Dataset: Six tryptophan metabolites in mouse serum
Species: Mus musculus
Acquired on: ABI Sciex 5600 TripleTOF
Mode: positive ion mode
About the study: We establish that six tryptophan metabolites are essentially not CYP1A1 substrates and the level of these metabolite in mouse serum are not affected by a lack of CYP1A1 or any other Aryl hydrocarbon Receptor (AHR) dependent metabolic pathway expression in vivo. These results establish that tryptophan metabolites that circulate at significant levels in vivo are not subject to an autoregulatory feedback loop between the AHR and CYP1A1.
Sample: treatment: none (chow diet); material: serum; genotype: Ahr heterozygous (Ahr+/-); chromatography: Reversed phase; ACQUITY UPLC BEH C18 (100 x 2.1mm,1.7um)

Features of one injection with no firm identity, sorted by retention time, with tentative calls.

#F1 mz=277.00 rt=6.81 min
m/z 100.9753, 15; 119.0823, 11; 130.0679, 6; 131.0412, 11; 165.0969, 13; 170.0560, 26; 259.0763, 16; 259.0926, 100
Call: Reads as inorganic or metal-containing ion. A better scan would help confirm this.

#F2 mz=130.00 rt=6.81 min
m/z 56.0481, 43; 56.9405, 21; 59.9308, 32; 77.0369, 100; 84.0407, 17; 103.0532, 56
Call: Reads as inorganic or metal-containing ion. A better scan would help confirm this.

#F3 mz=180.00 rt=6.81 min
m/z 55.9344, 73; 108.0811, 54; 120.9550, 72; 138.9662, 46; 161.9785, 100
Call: Reads as inorganic or metal-containing ion. A better scan would help confirm this.
